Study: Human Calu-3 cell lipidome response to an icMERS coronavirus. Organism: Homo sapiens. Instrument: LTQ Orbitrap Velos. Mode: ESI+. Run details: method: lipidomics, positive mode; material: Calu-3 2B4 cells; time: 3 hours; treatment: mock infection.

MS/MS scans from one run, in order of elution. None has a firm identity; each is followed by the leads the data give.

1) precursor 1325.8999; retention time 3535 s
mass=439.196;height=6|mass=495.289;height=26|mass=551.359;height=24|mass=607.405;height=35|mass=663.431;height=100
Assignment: Tentative composition C84H127O8P2+. This ion alone may not settle the call. Some main peaks are unassigned, so the spectrum may be mixed.

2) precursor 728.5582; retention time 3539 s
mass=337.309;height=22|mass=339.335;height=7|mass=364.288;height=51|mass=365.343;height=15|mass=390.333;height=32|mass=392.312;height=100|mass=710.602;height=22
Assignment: Tentative composition C41H79NO7P+. A better scan would help confirm this.

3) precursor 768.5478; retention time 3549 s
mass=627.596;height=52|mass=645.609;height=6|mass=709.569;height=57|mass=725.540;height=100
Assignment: The ion is C41H80NNaO8P+. A better scan would help confirm this.

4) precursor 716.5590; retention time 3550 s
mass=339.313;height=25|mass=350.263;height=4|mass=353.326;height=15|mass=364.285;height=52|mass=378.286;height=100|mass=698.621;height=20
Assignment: The ion is C40H79NO7P+. A better scan would help confirm this.

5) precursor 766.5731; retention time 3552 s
mass=184.008;height=4|mass=361.289;height=22 "C27H37+"|mass=378.324;height=39|mass=389.346;height=15|mass=392.316;height=5 "C24H42NO3+"|mass=406.343;height=100 "C26H46O3+•"|mass=625.598;height=7|mass=668.572;height=6 "C40H79NO4P+ (loss of C4H2O3)"|mass=707.585;height=22|mass=748.656;height=18
Assignment: Tentative composition C44H81NO7P+. Confidence 0.64.

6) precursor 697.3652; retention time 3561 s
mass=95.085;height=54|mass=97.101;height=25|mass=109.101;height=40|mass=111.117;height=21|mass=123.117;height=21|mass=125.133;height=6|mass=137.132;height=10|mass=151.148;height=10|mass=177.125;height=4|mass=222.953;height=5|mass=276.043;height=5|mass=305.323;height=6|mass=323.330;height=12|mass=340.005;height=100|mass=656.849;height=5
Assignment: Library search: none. No formula scored well. Low-mass fragments fit 151.148 C11H19+, 137.132 C10H17+, 125.133 C9H17+, 123.117 C9H15+, 111.117 C8H15+, 109.101 C8H13+, 97.101 C7H13+, 95.085 C7H11+.

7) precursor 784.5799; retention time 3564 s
mass=146.982;height=28 "C2H5NaO4P+"|mass=184.073;height=100|mass=579.534;height=12|mass=601.515;height=11 "C37H70NaO4+"|mass=643.566;height=10
Assignment: Tentative composition C42H84NNaO8P+. This ion alone may not settle the call. Confidence 0.70.

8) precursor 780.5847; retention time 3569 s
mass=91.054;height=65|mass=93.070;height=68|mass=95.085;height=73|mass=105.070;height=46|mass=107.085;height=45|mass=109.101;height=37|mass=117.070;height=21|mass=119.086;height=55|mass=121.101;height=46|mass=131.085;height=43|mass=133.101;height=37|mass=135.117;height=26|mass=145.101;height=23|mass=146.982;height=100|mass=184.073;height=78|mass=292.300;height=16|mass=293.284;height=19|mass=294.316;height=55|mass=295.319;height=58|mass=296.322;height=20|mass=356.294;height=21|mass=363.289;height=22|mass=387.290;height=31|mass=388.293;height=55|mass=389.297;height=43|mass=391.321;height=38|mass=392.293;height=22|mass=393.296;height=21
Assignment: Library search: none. No formula scored well. Low-mass fragments fit 145.101 C11H13+, 135.117 C10H15+, 133.101 C10H13+, 131.085 C10H11+, 121.101 C9H13+, 119.086 C9H11+, 117.070 C9H9+, 109.101 C8H13+, 107.085 C8H11+, 105.070 C8H9+, 95.085 C7H11+, 93.070 C7H9+, 91.054 C7H7+. Commonly read as 91.054 (benzyl or tropylium), though other structures fit.
